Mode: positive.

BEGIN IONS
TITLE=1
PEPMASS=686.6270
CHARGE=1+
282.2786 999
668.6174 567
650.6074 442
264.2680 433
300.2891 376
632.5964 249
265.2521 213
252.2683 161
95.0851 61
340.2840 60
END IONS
Neutral losses: H2O to 668.6174, 2 H2O to 650.6074, 3 H2O to 632.5964. Peaks explained: 668.6174 C41H82NO5+, 282.2786 C18H36NO+. Tentatively the lipid Cer 41:0;O5 (C41H83NO6, [M+H]+). Observed at 23.5 min.

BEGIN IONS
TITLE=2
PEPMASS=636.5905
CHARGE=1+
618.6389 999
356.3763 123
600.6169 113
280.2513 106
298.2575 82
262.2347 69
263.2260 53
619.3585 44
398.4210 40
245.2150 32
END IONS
The ion is C40H78NO4+. This scan alone may not settle the call. Much of the strong signal is not assigned to this ion. Observed at 23.5 min.

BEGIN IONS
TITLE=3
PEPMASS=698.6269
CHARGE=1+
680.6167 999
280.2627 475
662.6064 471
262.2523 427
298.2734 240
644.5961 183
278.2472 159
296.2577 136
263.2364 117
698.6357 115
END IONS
Neutral losses: H2O to 680.6167, 2 H2O to 662.6064, 3 H2O to 644.5961. Fragment formulas: 680.6167 C42H82NO5+, 662.6064 C42H80NO4+, 280.2627 C18H34NO+. Likely formula C42H83NO6 ([M+H]+, ion C42H84NO6+). Likely class: Sphingolipids. Observed at 23.5 min.

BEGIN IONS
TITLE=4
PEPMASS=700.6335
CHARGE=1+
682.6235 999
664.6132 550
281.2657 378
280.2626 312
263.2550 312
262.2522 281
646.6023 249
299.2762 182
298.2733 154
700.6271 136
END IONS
Neutral losses: H2O to 682.6235, 2 H2O to 664.6132, 3 H2O to 646.6023. The ion is C42H84NO6+. The selected precursor is its M+2 isotope peak. Observed at 23.6 min.

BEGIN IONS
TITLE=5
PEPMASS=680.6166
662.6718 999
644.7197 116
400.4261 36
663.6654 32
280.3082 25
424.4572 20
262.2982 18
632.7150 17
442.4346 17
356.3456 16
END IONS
The ion is C42H82NO5+. This scan alone may not settle the call. Much of the strong signal is not assigned to this ion. Observed at 23.6 min.

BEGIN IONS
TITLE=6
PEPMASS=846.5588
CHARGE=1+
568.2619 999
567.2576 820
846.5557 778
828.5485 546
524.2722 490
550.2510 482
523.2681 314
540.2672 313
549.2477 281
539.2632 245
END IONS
Neutral losses: H2O to 828.5485. Tentative composition C53H73N4O5+. The selected precursor is its M+1 isotope peak. Observed at 23.6 min.

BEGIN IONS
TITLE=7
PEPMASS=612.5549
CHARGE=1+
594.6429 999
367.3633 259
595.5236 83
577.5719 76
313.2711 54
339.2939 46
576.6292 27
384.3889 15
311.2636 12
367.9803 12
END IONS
Reads as inorganic or metal-containing ion. Observed at 23.6 min.

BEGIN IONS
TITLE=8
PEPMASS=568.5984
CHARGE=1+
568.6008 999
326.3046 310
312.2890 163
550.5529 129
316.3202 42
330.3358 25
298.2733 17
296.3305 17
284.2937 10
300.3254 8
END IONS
Reads as inorganic or metal-containing ion. This scan alone may not settle the call. Observed at 23.6 min.

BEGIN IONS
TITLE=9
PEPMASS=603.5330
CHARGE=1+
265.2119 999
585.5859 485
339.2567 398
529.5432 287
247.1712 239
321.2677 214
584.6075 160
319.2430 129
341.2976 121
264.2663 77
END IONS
The ion is C39H71O4+. This scan alone may not settle the call. Observed at 23.7 min.

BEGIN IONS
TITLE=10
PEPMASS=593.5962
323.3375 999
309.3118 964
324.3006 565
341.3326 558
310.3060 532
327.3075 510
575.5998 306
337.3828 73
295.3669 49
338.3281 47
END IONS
The ion is C38H77N2O2+. This scan alone may not settle the call. Much of the strong signal is not assigned to this ion. Observed at 23.7 min.

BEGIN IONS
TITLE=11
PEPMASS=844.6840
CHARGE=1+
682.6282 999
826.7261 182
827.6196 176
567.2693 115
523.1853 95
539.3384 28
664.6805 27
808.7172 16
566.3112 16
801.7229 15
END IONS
Tentative composition C48H94NO10+. Observed at 23.7 min.

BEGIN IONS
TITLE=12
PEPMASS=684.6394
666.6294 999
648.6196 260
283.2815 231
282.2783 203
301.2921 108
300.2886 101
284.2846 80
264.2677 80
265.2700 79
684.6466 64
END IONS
Neutral losses: H2O to 666.6294, 2 H2O to 648.6196. Tentative composition C42H84NO5+. The selected precursor is its M+2 isotope peak. Observed at 23.8 min.

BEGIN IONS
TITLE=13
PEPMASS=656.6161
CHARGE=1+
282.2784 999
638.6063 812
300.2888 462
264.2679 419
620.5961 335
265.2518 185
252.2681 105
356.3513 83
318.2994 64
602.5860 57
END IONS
Neutral losses: H2O to 638.6063, 2 H2O to 620.5961. Fragment formulas: 638.6063 C40H80NO4+, 282.2784 C18H36NO+. Tentatively the lipid Cer 40:0;O4 (C40H81NO5, [M+H]+). Observed at 23.8 min.

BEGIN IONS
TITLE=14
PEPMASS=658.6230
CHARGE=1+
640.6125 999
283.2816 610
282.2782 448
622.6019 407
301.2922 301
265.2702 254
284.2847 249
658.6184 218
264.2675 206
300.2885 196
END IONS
Neutral losses: H2O to 640.6125, 2 H2O to 622.6019. The ion is C40H82NO5+. The selected precursor is its M+2 isotope peak. Observed at 23.9 min.

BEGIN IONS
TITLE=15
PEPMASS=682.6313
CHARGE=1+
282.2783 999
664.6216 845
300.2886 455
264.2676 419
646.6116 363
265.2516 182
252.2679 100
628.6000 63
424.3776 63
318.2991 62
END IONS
Neutral losses: H2O to 664.6216, 2 H2O to 646.6116. Peaks explained: 664.6216 C42H82NO4+, 300.2886 C18H38NO2+, 282.2783 C18H36NO+. Tentatively the lipid Cer 42:1;O4 (C42H83NO5, [M+H]+). Observed at 23.9 min.

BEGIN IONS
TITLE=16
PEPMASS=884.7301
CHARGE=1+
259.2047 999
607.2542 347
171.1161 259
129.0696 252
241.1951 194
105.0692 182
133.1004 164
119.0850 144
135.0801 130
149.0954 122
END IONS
Assigned ions: 259.2047 C18H27O+, 241.1951 C18H25+, 171.1161 C13H15+, 133.1004 C10H13+, 129.0696 C10H9+, 105.0692 C8H9+. Tentative composition C55H98NO7+. Observed at 23.9 min.

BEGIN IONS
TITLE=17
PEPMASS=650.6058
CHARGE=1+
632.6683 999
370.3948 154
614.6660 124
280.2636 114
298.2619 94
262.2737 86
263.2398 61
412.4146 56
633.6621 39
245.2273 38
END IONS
The ion is C41H80NO4+. This scan alone may not settle the call. Much of the strong signal is not assigned to this ion. Observed at 23.9 min.

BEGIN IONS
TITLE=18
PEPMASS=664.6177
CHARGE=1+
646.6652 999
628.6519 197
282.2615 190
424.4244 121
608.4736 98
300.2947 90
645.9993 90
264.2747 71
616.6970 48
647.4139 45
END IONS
The ion is C42H82NO4+. This scan alone may not settle the call. Much of the strong signal is not assigned to this ion. Observed at 24.0 min.

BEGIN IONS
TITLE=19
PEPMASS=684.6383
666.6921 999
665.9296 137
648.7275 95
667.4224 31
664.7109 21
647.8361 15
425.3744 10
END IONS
The ion is C42H84NO5+. The selected precursor is its M+2 isotope peak. Observed at 24.0 min.

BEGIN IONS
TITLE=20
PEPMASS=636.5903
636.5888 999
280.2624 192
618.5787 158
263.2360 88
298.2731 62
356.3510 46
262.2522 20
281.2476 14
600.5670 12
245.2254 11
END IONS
Neutral losses: H2O to 618.5787. Main product ions: 618.5787 C40H76NO3+, 356.3510 C22H46NO2+, 298.2731 C18H36NO2+, 280.2624 C18H34NO+, 263.2360 C18H31O+, 262.2522 C18H32N+. Probably Cer 40:2;O3, C40H77NO4, as [M+H]+. Observed at 24.0 min.

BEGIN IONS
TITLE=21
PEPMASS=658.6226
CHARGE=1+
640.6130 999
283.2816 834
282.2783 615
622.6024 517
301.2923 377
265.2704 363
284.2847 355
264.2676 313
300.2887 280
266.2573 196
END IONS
Neutral losses: H2O to 640.6130, 2 H2O to 622.6024. Tentative composition C40H82NO5+. The selected precursor is its M+2 isotope peak. Observed at 24.0 min.

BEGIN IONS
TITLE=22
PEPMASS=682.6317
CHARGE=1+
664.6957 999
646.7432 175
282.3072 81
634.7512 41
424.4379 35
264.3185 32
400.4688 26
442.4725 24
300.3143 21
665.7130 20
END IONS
Reads as inorganic or metal-containing ion. Observed at 24.0 min.

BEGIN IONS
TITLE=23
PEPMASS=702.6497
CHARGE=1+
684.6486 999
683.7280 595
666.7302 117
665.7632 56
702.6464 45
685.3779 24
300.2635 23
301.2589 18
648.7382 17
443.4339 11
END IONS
Tentative composition C42H86NO6+. The selected precursor is its M+2 isotope peak. Observed at 24.1 min.

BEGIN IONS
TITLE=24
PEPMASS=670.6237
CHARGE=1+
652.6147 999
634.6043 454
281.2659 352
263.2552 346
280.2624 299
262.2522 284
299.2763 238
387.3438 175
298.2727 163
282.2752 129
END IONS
Neutral losses: H2O to 652.6147, 2 H2O to 634.6043. Observed at 24.1 min.

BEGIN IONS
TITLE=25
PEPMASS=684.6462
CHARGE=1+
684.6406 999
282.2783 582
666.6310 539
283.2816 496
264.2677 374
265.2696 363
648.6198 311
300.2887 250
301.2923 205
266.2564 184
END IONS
Not annotated. Observed at 24.1 min.

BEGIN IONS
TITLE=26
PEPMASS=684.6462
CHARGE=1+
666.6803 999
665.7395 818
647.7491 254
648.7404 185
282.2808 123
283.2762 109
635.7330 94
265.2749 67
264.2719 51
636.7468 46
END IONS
Tentative composition C42H86NO5+. Much of the strong signal is not assigned to this ion. Observed at 24.1 min.

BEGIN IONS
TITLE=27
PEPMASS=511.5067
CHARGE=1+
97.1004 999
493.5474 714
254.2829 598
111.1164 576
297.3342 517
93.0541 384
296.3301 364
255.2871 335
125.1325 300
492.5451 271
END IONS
Assigned ions: 111.1164 C8H15+, 97.1004 C7H13+. Tentatively the lipid MG O-30:1 (C33H66O3, [M+H]+). Observed at 24.1 min.

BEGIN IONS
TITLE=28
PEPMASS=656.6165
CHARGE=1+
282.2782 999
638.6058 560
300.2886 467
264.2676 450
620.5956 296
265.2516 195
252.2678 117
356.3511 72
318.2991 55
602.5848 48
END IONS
Neutral losses: H2O to 638.6058, 2 H2O to 620.5956. Fragments: 638.6058 C40H80NO4+, 300.2886 C18H38NO2+, 282.2782 C18H36NO+, 264.2676 C18H34N+. Tentatively the lipid Cer 40:0;O4 (C40H81NO5, [M+H]+). Observed at 24.2 min.

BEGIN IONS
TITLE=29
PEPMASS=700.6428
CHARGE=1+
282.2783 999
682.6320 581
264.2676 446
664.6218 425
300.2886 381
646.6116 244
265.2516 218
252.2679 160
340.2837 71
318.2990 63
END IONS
Neutral losses: H2O to 682.6320, 2 H2O to 664.6218, 3 H2O to 646.6116. Fragments: 682.6320 C42H84NO5+, 282.2783 C18H36NO+, 264.2676 C18H34N+. Likely formula C42H85NO6 ([M+H]+, ion C42H86NO6+). Observed at 24.2 min.

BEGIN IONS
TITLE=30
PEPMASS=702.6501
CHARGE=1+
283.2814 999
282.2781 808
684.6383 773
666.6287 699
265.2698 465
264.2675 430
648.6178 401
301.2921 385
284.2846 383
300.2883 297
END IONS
Neutral losses: H2O to 684.6383, 2 H2O to 666.6287, 3 H2O to 648.6178. Tentative composition C42H86NO6+. The selected precursor is its M+2 isotope peak. Observed at 24.2 min.

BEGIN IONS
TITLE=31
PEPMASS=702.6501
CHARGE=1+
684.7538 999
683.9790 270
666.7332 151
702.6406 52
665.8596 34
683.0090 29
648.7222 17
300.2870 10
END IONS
Tentative composition C42H86NO6+. The selected precursor is its M+2 isotope peak. Observed at 24.2 min.

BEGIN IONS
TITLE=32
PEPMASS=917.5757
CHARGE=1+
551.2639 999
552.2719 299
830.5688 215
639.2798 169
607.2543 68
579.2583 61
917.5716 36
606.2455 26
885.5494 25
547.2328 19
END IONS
Fragments: 552.2719 C35H38NO5+, 551.2639 C33H35N4O4+. Tentative composition C56H77N4O7+. Observed at 24.2 min.
Structure candidates for C56H76N4O7 [M+H]+, most likely first: C=Cc1c(C)c2cc3nc(c4c5nc(cc6[nH]c(cc1[nH]2)c(C)c6CC)C(C)=C5C(=O)OC4(OC)C(=O)OC)C(CCC(=O)OCC=C(C)CCCC(C)CCCC(C)CCCC(C)C)C3C (0.17) | C=Cc1c2[nH]c(c1C)C=C1N=C(C(=C(O)C(=O)OC)C3=NC(=CC4=NC(=C2)C(C)=C4CC)C(C)=C3C(=O)OC)C(CCC(=O)OCC=C(C)CCCC(C)CCCC(C)CCCC(C)C)C1C (0.06) | other (0.77)

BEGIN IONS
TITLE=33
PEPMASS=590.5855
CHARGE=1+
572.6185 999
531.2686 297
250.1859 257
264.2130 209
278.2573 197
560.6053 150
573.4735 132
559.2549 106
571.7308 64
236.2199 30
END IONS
The ion is C39H76NO2+. This scan alone may not settle the call. Much of the strong signal is not assigned to this ion. Observed at 24.2 min.

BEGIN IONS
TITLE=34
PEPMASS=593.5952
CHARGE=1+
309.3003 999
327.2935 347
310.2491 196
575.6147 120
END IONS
The ion is C38H77N2O2+. This scan alone may not settle the call. Observed at 24.3 min.
Structure candidates for C38H76N2O2 [M+H]+, most likely first: CCCCCCCCCCCCCCCCCC(=O)NCCNC(=O)CCCCCCCCCCCCCCCCC (0.38) | other (0.62)

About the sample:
Source given for the study: soil microbial community
Instrument: LTQ Orbitrap Velos Pro
Method: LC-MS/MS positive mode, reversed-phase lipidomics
Time: 30 min after wet-up
Material: arid grassland soil
Treatment: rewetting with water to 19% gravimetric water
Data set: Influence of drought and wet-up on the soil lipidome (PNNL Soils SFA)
Tags: soil lipidomics, drought, wet-up
